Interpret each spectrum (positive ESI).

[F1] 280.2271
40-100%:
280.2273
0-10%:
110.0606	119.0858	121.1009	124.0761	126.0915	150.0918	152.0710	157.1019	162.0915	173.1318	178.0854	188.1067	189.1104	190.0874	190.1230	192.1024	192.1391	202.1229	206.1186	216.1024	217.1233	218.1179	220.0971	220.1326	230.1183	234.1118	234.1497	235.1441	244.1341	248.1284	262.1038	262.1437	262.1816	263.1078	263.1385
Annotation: Best ion formula, uncertain: C17H30NO2+. This spectrum alone may not be enough to confirm it. Observed at 224 s.

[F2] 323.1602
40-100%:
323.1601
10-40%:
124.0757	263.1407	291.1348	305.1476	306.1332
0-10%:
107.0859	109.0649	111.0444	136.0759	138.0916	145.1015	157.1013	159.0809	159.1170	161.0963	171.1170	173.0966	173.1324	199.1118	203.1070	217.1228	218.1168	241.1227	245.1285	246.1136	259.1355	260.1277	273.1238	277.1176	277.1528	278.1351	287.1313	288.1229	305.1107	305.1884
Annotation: Ion formula C16H23N2O5+; adduct and structure open. (p = 0.99). Observed at 224 s.
Peak formulas, by exact mass: 107.0859: C8H11+; 109.0649: C7H9O+; 111.0444: C6H7O2+; 124.0757: C7H10NO+; 136.0759: C8H10NO+; 138.0916: C8H12NO+; 145.1015: C11H13+; 157.1013: C12H13+; 159.0809: C11H11O+; 159.1170: C12H15+; 161.0963: C11H13O+; 171.1170: C13H15+; 173.0966: C12H13O+; 173.1324: C13H17+; 199.1118: C14H15O+; 203.1070: C13H15O2+; 217.1228: C14H17O2+; 245.1285: C14H17N2O2+ (C2H6O3 lost); 246.1136: C14H16NO3+ (C2H7NO2 lost); 263.1407: C14H19N2O3+ (C2H4O2 lost); 273.1238: C15H17N2O3+ (CH6O2 lost); 288.1229: C16H18NO4+ (H2O + NH3 lost); 291.1348: C15H19N2O4+ (CH4O lost); 323.1601: C16H23N2O5+ precursor

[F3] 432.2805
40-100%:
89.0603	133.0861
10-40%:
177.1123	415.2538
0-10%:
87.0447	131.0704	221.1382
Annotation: [M+NH4]+ of C18H38O10, probably Nonaethylene glycol, OCCOCCOCCOCCOCCOCCOCCOCCOCCO. Class: Organooxygen compounds. (p = 0.88). Observed at 224 s.
Candidates for C18H38O10 [M+NH4]+, with the chance of each: Nonaethylene glycol, OCCOCCOCCOCCOCCOCCOCCOCCOCCO: 0.88; something else: 0.12
Peak formulas, by exact mass: 87.0447: C4H7O2+; 89.0603: C4H9O2+; 133.0861: C6H13O3+; 177.1123: C8H17O4+; 415.2538: C18H39O10+ (NH3 lost)

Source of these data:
Source given for the study: environmental samples
Mass spectrometer: Q Exactive
Run details: extract: solid-phase extraction, PPL cartridge; material: seawater dissolved organic matter; setting: California Current Ecosystem, open ocean
Project: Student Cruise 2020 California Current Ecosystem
